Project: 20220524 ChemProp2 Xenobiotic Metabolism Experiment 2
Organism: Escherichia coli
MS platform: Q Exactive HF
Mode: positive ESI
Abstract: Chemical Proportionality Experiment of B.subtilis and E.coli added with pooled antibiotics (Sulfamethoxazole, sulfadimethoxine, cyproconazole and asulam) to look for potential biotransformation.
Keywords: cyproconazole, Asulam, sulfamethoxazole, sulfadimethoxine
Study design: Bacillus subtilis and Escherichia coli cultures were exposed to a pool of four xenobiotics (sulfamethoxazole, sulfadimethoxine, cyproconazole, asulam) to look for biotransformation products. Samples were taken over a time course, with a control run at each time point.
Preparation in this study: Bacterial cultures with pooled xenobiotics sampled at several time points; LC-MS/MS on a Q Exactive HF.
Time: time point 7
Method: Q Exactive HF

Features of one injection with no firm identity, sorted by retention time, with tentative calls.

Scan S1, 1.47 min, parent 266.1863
High (over 50%): m/z 221.1649 [C13H21N2O+ (CH3NO lost)]
Mid (10 to 50%): m/z 108.0810 [C7H10N+ (C7H14N2O2 lost)] / 136.0756 [C8H10NO+ (C6H14N2O lost)] / 178.1221 [C11H16NO+ (C3H8N2O lost)] / 224.8832
Low (up to 10%): m/z 147.0658 / 236.0210 / 266.1859 [precursor]
Tentative composition C14H24N3O2+. Confidence 0.82.

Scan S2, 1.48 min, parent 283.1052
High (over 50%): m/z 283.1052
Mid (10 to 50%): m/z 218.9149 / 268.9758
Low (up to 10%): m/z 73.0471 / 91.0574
Composition C14H16N2NaO3+; not identified further. This ion alone may not settle the call.

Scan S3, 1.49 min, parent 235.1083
High (over 50%): m/z 120.0810 [C8H10N+ (C4H5NO3 lost)]
Mid (10 to 50%): m/z 57.0705 [C4H9+ (C8H6N2O3 lost)] / 60.0450 [C2H6NO+ (C10H9NO2 lost)] / 91.0549 [C7H7+ (C5H8N2O3 lost)] / 144.0807 [C10H10N+ (C2H5NO3 lost)] / 162.0911 [C10H12NO+ (C2H3NO2 lost)] / 207.1125 [C11H15N2O2+ (CO lost)] / 235.1055 [precursor]
Low (up to 10%): m/z 87.0559 [C3H7N2O+ (C9H8O2 lost)] / 108.0553 / 114.0427 / 160.0759 [C10H10NO+ (C2H5NO2 lost)] / 179.1070 [C11H15O2+ (CN2O lost)] / 189.1015
[M+H]+ of C12H14N2O3; a weak lead is CYCLO(-PHE-SER), O=C1NC(Cc2ccccc2)C(=O)NC1CO or something close to it. Class: Carboxylic acids and derivatives. Confidence 0.61.
Structure candidates, most likely first: 61% CYCLO(-PHE-SER), O=C1NC(Cc2ccccc2)C(=O)NC1CO as [M+H]+; 6% Ser-phe, NC(CO)C(=O)NC(Cc1ccccc1)C(=O)O as [M+H-H2O]+; 33% none of these

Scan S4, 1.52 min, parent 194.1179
High (over 50%): m/z 135.0441 [C8H7O2+ (C3H9N lost)] / 177.1388 / 194.1175 [precursor]
Mid (10 to 50%): m/z 58.0657 [C3H8N+ (C8H8O2 lost)] / 121.0645 [C8H9O+ (C3H7NO lost)] / 135.0914 / 141.9704 / 149.0600 [C9H9O2+ (C2H7N lost)]
Low (up to 10%): m/z 58.0685 / 72.0758 / 75.0229 / 105.0699 [C8H9+ (C3H7NO2 lost)] / 122.0842 / 139.0870 / 170.9735
Likely formula C11H15NO2 ([M+H]+, ion C11H16NO2+). This scan alone may not settle the call. Confidence 0.87.

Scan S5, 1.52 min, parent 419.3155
High (over 50%): m/z 57.0706 [C4H9+] / 71.0861 [C5H11+] / 149.0233 [C8H5O3+]
Mid (10 to 50%): m/z 85.1018 [C6H13+] / 220.0894
Low (up to 10%): m/z 74.9777 / 89.0459
Likely formula C26H42O4 ([M+H]+, ion C26H43O4+). Class: Benzene and substituted derivatives. Confidence 0.97.
Structure candidates for C26H42O4 [M+H]+, most likely first: 30% Diisononyl phthalate, CC(C)CCCCCCOC(=O)c1ccccc1C(=O)OCCCCCCC(C)C; 5% Bis(3,5,5-trimethylhexyl) phthalate, CC(CCOC(=O)c1ccccc1C(=O)OCCC(C)CC(C)(C)C)CC(C)(C)C; 3% bis(2,4-dimethylheptyl) benzene-1,2-dicarboxylate, CCCC(C)CC(C)COC(=O)c1ccccc1C(=O)OCC(C)CC(C)CCC; 62% none of these

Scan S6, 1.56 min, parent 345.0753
High (over 50%): m/z 317.0805 [C20H13O4+ (CO lost)] / 335.0912
Mid (10 to 50%): m/z 84.9602 / 345.0750 [precursor]
Low (up to 10%): m/z 224.8833 / 299.0710 [C20H11O3+ (CH2O2 lost)] / 335.1361
Tentative composition C21H13O5+. Confidence 0.72.

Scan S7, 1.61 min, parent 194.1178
High (over 50%): m/z 135.0442 [C8H7O2+ (C3H9N lost)] / 194.1171 [precursor]
Mid (10 to 50%): m/z 58.0658 [C3H8N+ (C8H8O2 lost)] / 105.0699 [C8H9+ (C3H7NO2 lost)] / 121.0650 [C8H9O+ (C3H7NO lost)] / 135.0917 / 141.9703 / 149.0594 [C9H9O2+ (C2H7N lost)] / 170.9731 / 177.1390
Low (up to 10%): m/z 68.9912 / 82.9335 / 142.9783
Likely formula C11H15NO2 ([M+H]+, ion C11H16NO2+). Confidence 0.70.

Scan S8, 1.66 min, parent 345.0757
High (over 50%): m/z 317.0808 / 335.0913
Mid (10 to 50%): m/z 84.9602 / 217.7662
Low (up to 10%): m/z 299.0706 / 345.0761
Tentative composition C21H13O5+. Some main peaks are unassigned, so the spectrum may be mixed.
